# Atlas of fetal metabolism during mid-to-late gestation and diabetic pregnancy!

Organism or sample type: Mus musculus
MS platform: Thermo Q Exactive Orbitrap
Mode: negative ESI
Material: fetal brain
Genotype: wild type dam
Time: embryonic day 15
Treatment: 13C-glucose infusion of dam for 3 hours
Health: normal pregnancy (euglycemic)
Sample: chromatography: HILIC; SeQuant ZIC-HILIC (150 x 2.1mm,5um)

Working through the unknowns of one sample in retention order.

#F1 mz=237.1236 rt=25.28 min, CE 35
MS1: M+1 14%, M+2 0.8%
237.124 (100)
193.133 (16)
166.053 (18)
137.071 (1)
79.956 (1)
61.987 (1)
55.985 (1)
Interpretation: Ion formula probably C12H17N2O3-. This scan alone may not settle the call.

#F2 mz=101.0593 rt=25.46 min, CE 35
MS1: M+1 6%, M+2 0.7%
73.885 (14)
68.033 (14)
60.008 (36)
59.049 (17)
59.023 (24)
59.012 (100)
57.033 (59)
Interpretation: Losses from the precursor: C2H2O to 59.049, C3H6 to 59.012. No confident formula. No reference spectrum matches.

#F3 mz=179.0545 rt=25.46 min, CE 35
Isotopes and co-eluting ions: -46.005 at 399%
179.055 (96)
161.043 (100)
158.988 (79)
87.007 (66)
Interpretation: Ion formula probably C6H11O6-. Another ion of the same compound would help confirm this.

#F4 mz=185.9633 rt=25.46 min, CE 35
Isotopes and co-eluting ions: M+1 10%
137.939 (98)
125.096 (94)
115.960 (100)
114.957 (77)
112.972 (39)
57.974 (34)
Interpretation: Reads as inorganic or metal-containing ion.

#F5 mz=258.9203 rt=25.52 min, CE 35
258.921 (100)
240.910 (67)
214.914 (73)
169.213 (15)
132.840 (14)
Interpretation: Reads as inorganic or metal-containing ion.

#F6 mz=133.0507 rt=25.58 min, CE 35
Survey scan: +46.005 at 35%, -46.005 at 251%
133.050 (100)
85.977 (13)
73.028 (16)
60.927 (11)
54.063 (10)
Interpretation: Ion formula probably C5H9O4-.

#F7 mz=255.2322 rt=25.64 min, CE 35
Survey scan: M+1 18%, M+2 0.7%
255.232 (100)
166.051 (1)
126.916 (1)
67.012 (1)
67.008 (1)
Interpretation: Ion formula probably C16H31O2-.

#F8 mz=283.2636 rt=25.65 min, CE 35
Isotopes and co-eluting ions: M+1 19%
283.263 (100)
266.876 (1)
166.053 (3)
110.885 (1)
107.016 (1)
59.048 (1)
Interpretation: Ion formula probably C18H35O2-.

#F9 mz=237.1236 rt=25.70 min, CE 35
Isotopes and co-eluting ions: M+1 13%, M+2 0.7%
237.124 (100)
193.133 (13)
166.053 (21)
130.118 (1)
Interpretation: Ion formula probably C12H17N2O3-.

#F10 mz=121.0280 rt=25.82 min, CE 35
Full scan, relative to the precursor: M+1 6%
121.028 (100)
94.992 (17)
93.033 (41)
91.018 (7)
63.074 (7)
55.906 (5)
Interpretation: Losses from the precursor: CO to 93.033, CH2O to 91.018. No confident formula. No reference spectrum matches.

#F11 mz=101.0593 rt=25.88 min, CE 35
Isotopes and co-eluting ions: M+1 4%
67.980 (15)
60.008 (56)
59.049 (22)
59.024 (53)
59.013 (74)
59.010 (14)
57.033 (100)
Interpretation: Losses from the precursor: C2H2O to 59.049, C3H6 to 59.013. No confident formula. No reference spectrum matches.

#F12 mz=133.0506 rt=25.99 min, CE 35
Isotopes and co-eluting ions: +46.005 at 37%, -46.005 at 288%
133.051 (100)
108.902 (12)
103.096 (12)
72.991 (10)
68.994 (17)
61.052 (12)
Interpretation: Ion formula probably C5H9O4-.

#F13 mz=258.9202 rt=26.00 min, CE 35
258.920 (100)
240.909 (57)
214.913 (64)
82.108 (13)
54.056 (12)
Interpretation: Reads as inorganic or metal-containing ion. This scan alone may not settle the call.

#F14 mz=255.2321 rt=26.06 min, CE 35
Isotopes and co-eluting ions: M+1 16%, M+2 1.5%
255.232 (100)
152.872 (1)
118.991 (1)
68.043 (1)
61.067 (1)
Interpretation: Ion formula probably C16H31O2-.

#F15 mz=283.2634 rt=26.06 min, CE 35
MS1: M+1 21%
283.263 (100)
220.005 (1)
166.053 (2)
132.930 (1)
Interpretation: Ion formula probably C18H35O2-.

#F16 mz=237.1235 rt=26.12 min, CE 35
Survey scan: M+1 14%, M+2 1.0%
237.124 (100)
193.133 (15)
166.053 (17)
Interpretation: Ion formula probably C12H17N2O3-.

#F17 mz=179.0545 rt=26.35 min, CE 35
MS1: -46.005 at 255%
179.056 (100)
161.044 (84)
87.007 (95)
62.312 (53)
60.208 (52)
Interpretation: Ion formula probably C6H11O6-. Another ion of the same compound would help confirm this. Much of the strong signal is not assigned to this ion.

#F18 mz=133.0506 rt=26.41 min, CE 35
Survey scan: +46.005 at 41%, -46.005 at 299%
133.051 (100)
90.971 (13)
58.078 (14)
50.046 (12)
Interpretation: Ion formula probably C5H9O4-.

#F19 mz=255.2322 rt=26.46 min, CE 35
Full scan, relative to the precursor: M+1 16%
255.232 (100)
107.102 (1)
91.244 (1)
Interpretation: Ion formula probably C16H31O2-. This scan alone may not settle the call.

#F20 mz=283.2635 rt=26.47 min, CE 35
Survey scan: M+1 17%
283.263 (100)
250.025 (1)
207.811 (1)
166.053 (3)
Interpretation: Ion formula C18H35O2-; adduct and structure open.

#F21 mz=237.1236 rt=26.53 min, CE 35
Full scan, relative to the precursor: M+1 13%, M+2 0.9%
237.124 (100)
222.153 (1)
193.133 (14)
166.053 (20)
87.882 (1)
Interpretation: Ion formula probably C12H17N2O3-. This scan alone may not settle the call.

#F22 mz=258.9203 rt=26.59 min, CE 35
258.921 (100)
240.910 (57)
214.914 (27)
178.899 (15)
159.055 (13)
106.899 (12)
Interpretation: Reads as inorganic or metal-containing ion.

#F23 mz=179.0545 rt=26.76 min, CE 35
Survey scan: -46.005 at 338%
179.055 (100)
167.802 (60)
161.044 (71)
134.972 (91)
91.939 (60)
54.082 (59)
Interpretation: Ion formula probably C6H11O6-. Another ion of the same compound would help confirm this. Much of the strong signal is not assigned to this ion.

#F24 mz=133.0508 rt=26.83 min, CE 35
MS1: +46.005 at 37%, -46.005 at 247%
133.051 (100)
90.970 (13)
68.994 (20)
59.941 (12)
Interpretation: Ion formula probably C5H9O4-. This scan alone may not settle the call.

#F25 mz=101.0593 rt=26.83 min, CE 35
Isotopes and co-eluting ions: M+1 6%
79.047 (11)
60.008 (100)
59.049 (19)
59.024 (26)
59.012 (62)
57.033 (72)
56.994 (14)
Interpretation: Losses from the precursor: C2H2O to 59.049, C3H6 to 59.012. No confident formula. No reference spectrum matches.

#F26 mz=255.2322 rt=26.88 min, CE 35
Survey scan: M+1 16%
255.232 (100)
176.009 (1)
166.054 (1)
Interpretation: Ion formula C16H31O2-; adduct and structure open. This scan alone may not settle the call.

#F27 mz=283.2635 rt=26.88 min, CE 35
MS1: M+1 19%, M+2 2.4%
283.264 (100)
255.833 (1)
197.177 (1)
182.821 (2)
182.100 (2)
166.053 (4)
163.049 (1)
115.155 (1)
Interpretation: Ion formula probably C18H35O2-.

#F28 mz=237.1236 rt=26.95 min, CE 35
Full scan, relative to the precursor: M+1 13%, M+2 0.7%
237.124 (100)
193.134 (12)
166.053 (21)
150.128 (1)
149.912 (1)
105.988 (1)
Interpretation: Ion formula probably C12H17N2O3-.

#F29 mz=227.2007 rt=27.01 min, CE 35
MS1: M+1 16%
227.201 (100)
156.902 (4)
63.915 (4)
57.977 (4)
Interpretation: Ion formula probably C14H27O2-.
